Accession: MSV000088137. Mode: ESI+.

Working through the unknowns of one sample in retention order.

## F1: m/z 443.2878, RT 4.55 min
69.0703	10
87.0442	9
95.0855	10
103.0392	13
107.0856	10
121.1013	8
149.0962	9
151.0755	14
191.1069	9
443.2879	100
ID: C24H40N2NaO4+; most likely C24H40N2O4 as [M+Na]+. No structure assigned. This ion alone may not settle the call.
Annotated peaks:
  m/z 69.0703 C5H9+
  m/z 87.0442 C4H7O2+
  m/z 95.0855 C7H11+
  m/z 103.0392 C4H7O3+
  m/z 107.0856 C8H11+
  m/z 121.1013 C9H13+
  m/z 149.0962 C10H13O+
  m/z 151.0755 C9H11O2+
  m/z 191.1069 C12H15O2+
  m/z 443.2879 C24H40N2NaO4+ (precursor)

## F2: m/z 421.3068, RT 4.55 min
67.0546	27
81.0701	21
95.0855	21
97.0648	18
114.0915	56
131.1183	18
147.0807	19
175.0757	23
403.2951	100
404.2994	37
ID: C24H41N2O4+; most likely C24H40N2O4 as [M+H]+. No structure assigned.
Annotated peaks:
  m/z 67.0546 C5H7+
  m/z 81.0701 C6H9+
  m/z 95.0855 C7H11+
  m/z 97.0648 C6H9O+
  m/z 114.0915 C6H12NO+
  m/z 131.1183 C6H15N2O+
  m/z 147.0807 C10H11O+
  m/z 175.0757 C11H11O2+
  m/z 403.2951 C24H39N2O3+ loss of H2O

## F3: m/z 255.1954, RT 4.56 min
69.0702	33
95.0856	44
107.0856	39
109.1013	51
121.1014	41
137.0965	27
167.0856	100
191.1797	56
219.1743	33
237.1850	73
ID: C15H27O3+; most likely C15H26O3 as [M+H]+. No structure assigned.
Annotated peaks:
  m/z 69.0702 C5H9+
  m/z 95.0856 C7H11+
  m/z 107.0856 C8H11+
  m/z 109.1013 C8H13+
  m/z 121.1014 C9H13+
  m/z 137.0965 C9H13O+
  m/z 191.1797 C14H23+ loss of CH2O2 + H2O
  m/z 219.1743 C15H23O+ loss of 2 H2O
  m/z 237.1850 C15H25O2+ loss of H2O

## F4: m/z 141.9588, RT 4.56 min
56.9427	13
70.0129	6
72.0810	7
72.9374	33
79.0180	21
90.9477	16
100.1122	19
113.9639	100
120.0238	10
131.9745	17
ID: Reads as inorganic or metal-containing ion.

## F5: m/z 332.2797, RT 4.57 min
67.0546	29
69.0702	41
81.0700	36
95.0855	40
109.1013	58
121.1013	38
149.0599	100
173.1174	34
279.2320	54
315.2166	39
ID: Tentative composition C18H38NO4+.
Annotated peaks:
  m/z 67.0546 C5H7+
  m/z 69.0702 C5H9+
  m/z 81.0700 C6H9+
  m/z 95.0855 C7H11+
  m/z 109.1013 C8H13+
  m/z 121.1013 C9H13+
  m/z 173.1174 C9H17O3+
  m/z 279.2320 C18H31O2+ loss of 2 H2O + NH3

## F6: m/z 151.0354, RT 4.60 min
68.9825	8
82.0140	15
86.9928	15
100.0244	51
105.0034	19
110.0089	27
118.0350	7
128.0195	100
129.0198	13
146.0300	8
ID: Likely magnesium adduct ion: MgC5H7N2O2+.

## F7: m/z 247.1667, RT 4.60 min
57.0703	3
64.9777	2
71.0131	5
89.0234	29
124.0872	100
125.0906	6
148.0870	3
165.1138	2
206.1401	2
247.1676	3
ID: Composition C14H24NaO2+; not identified further. This ion alone may not settle the call.

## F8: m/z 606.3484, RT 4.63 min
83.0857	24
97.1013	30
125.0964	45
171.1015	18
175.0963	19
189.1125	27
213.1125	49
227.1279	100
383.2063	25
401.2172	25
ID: Tentative composition C29H52NO12+.
Annotated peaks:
  m/z 83.0857 C6H11+
  m/z 97.1013 C7H13+
  m/z 125.0964 C8H13O+
  m/z 171.1015 C9H15O3+
  m/z 175.0963 C8H15O4+
  m/z 189.1125 C9H17O4+
  m/z 213.1125 C11H17O4+
  m/z 227.1279 C12H19O4+
  m/z 383.2063 C20H31O7+
  m/z 401.2172 C20H33O8+

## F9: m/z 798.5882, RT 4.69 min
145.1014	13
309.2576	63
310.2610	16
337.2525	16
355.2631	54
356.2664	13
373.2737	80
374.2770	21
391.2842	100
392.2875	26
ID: [2M+NH4]+ of C24H38O4; probably 12-Ketolithocholic acid, CC(CCC(=O)O)C1CCC2C3CCC4CC(O)CCC4(C)C3CC(=O)C12C or a near isomer. This ion alone may not settle the call.
Annotated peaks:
  m/z 145.1014 C11H13+
  m/z 309.2576 C23H33+
  m/z 337.2525 C24H33O+
  m/z 355.2631 C24H35O2+
  m/z 373.2737 C24H37O3+
  m/z 391.2842 C24H39O4+

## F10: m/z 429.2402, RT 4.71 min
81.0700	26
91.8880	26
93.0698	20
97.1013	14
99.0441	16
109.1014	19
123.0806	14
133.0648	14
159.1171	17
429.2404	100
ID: Tentative composition C24H38KO4+.
Annotated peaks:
  m/z 81.0700 C6H9+
  m/z 93.0698 C7H9+
  m/z 97.1013 C7H13+
  m/z 99.0441 C5H7O2+
  m/z 109.1014 C8H13+
  m/z 123.0806 C8H11O+
  m/z 133.0648 C9H9O+
  m/z 159.1171 C12H15+
  m/z 429.2404 C24H38KO4+ (precursor)

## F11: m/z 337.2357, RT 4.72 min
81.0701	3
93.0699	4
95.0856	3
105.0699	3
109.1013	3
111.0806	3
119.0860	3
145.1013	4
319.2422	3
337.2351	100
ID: Tentative composition C18H34NaO4+. A better scan would help confirm this.
Annotated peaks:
  m/z 81.0701 C6H9+
  m/z 93.0699 C7H9+
  m/z 95.0856 C7H11+
  m/z 105.0699 C8H9+
  m/z 109.1013 C8H13+
  m/z 111.0806 C7H11O+
  m/z 119.0860 C9H11+
  m/z 145.1013 C11H13+
  m/z 337.2351 C18H34NaO4+ (precursor)

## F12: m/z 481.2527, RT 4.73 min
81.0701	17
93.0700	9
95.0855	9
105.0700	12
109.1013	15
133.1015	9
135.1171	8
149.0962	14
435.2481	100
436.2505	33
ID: Losses from the precursor: CH2O2 to 435.2481. Low-mass fragments fit 149.0962 C10H13O+, 135.1171 C10H15+, 133.1015 C10H13+, 109.1013 C8H13+, 105.0700 C8H9+, 95.0855 C7H11+, 93.0700 C7H9+, 81.0701 C6H9+.

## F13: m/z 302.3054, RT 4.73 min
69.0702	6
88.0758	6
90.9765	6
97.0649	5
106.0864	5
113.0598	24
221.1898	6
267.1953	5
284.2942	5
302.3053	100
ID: Composition C18H40NO2+; not identified further.

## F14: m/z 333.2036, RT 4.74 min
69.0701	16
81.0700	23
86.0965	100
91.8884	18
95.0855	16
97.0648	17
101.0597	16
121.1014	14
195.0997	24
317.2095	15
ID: Low-mass fragments fit 121.1014 C9H13+, 101.0597 C5H9O2+, 97.0648 C6H9O+, 95.0855 C7H11+, 86.0965 C5H12N+, 81.0700 C6H9+, 69.0701 C5H9+.

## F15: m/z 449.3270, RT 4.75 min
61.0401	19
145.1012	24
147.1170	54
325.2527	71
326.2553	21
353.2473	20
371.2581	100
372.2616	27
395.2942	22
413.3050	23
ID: Tentative composition C27H45O5+.
Annotated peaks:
  m/z 145.1012 C11H13+
  m/z 147.1170 C11H15+
  m/z 353.2473 C24H33O2+ loss of C3H12O3
  m/z 371.2581 C24H35O3+ loss of C3H10O2
  m/z 395.2942 C27H39O2+ loss of 3 H2O
  m/z 413.3050 C27H41O3+ loss of 2 H2O

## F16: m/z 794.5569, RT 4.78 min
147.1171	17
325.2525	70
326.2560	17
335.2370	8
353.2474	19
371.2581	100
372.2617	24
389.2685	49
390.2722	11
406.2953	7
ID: Tentatively 3,12-Diketocholanic acid, CC(CCC(=O)O)C1CCC2C3CCC4CC(=O)CCC4(C)C3CC(=O)C12C (C24H36O4, [2M+NH4]+). This ion alone may not settle the call.
Annotated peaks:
  m/z 147.1171 C11H15+
  m/z 325.2525 C23H33O+
  m/z 335.2370 C24H31O+
  m/z 353.2474 C24H33O2+
  m/z 371.2581 C24H35O3+
  m/z 389.2685 C24H37O4+
  m/z 406.2953 C24H40NO4+

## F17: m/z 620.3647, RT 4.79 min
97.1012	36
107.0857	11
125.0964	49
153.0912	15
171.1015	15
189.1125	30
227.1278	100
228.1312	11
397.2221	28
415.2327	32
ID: Tentative composition C30H54NO12+.
Annotated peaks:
  m/z 97.1012 C7H13+
  m/z 107.0857 C8H11+
  m/z 125.0964 C8H13O+
  m/z 153.0912 C9H13O2+
  m/z 171.1015 C9H15O3+
  m/z 189.1125 C9H17O4+
  m/z 227.1278 C12H19O4+
  m/z 397.2221 C21H33O7+
  m/z 415.2327 C21H35O8+

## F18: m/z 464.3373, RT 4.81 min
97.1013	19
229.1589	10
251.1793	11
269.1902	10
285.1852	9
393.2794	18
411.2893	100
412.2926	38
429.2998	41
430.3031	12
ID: C27H46NO5+; most likely C27H42O5 as [M+NH4]+. No structure assigned.
Annotated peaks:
  m/z 97.1013 C7H13+
  m/z 229.1589 C16H21O+
  m/z 251.1793 C19H23+
  m/z 393.2794 C27H37O2+ loss of H9NO3
  m/z 411.2893 C27H39O3+ loss of 2 H2O + NH3
  m/z 429.2998 C27H41O4+ loss of H2O + NH3

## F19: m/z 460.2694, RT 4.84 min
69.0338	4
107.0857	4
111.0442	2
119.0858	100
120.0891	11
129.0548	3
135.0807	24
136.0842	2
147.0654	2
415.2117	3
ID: Composition C26H38NO6+; not identified further. A better scan would help confirm this.
Annotated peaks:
  m/z 107.0857 C8H11+
  m/z 119.0858 C9H11+
  m/z 135.0807 C9H11O+

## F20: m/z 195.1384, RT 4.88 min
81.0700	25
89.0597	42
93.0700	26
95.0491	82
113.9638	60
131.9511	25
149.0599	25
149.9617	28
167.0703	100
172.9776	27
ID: C12H19O2+; most likely C12H18O2 as [M+H]+. No structure assigned.

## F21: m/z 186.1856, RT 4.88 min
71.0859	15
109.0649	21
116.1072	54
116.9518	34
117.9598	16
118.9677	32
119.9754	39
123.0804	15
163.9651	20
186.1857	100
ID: C11H24NO+; most likely C11H23NO as [M+H]+. No structure assigned. Some main peaks are unassigned, so the spectrum may be mixed.

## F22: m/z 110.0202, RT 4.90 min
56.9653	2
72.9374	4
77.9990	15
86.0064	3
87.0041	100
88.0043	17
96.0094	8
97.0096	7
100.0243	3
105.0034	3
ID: Likely magnesium adduct ion: MgC2H4N3O+.

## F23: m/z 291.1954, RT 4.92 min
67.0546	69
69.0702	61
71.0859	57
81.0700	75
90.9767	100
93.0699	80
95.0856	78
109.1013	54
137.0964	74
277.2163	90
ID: Composition C18H27O3+; not identified further.
Annotated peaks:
  m/z 67.0546 C5H7+
  m/z 69.0702 C5H9+
  m/z 71.0859 C5H11+
  m/z 81.0700 C6H9+
  m/z 93.0699 C7H9+
  m/z 95.0856 C7H11+
  m/z 109.1013 C8H13+
  m/z 137.0964 C9H13O+

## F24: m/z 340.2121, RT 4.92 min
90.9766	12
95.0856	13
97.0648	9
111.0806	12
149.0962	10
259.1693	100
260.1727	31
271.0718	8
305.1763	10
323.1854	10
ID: Tentative composition C18H30NO5+.
Annotated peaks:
  m/z 95.0856 C7H11+
  m/z 97.0648 C6H9O+
  m/z 111.0806 C7H11O+
  m/z 149.0962 C10H13O+
  m/z 259.1693 C17H23O2+ loss of CH7NO3
  m/z 323.1854 C18H27O5+ loss of NH3

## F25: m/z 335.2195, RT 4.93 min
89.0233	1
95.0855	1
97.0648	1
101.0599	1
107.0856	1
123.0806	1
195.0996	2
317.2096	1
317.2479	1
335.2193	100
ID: Tentative composition C18H32NaO4+.
Annotated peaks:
  m/z 89.0233 C3H5O3+
  m/z 95.0855 C7H11+
  m/z 97.0648 C6H9O+
  m/z 101.0599 C5H9O2+
  m/z 107.0856 C8H11+
  m/z 123.0806 C8H11O+
  m/z 195.0996 C9H16NaO3+
  m/z 317.2096 C18H30NaO3+ loss of H2O
  m/z 335.2193 C18H32NaO4+ (precursor)

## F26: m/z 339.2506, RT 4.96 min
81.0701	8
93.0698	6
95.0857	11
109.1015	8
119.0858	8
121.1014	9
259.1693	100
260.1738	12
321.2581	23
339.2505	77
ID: Tentative composition C18H36NaO4+. A better scan would help confirm this.

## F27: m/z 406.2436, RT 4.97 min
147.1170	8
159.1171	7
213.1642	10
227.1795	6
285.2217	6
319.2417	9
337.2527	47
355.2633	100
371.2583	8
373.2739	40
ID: Tentative composition C19H36NO8+. A better scan would help confirm this. Some main peaks are unassigned, so the spectrum may be mixed.

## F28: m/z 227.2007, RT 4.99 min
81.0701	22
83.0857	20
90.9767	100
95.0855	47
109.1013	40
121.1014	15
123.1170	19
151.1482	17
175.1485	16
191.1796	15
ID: C14H27O2+; most likely C14H26O2 as [M+H]+. No structure assigned.
Annotated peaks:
  m/z 81.0701 C6H9+
  m/z 83.0857 C6H11+
  m/z 95.0855 C7H11+
  m/z 109.1013 C8H13+
  m/z 121.1014 C9H13+
  m/z 123.1170 C9H15+
  m/z 151.1482 C11H19+ loss of C3H8O2
  m/z 175.1485 C13H19+ loss of CH8O2
  m/z 191.1796 C14H23+ loss of 2 H2O

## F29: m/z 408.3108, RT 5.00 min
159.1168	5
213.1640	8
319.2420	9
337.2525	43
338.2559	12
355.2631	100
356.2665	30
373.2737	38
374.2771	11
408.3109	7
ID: Tentatively 7alpha-hydroxy-3-oxo-5beta-cholan-24-oate, CC(CCC(=O)O)C1CCC2C3C(O)CC4CC(=O)CCC4(C)C3CCC12C or a related isomer (C24H38O4, [M+NH4]+). Class: Steroids and steroid derivatives.
Chance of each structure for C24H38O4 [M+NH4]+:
  Apocholic acid, CC(CCC(=O)O)C1CCC2=C3CCC4CC(O)CCC4(C)C3CC(O)C21C, p=0.30
  7alpha-hydroxy-3-oxo-5beta-cholan-24-oate, CC(CCC(=O)O)C1CCC2C3C(O)CC4CC(=O)CCC4(C)C3CCC12C, p=0.12
  other, p=0.58
Annotated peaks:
  m/z 159.1168 C12H15+
  m/z 213.1640 C16H21+
  m/z 319.2420 C24H31+ loss of H11NO4
  m/z 337.2525 C24H33O+ loss of H9NO3
  m/z 355.2631 C24H35O2+ loss of 2 H2O + NH3
  m/z 373.2737 C24H37O3+ loss of H2O + NH3
  m/z 408.3109 C24H42NO4+ (precursor)

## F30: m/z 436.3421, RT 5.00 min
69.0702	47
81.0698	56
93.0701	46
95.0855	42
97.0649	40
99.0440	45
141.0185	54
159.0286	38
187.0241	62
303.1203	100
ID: Tentative composition C26H46NO4+. Class: Steroids and steroid derivatives.
Annotated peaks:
  m/z 69.0702 C5H9+
  m/z 81.0698 C6H9+
  m/z 93.0701 C7H9+
  m/z 95.0855 C7H11+
  m/z 97.0649 C6H9O+
  m/z 99.0440 C5H7O2+
  m/z 141.0185 C6H5O4+
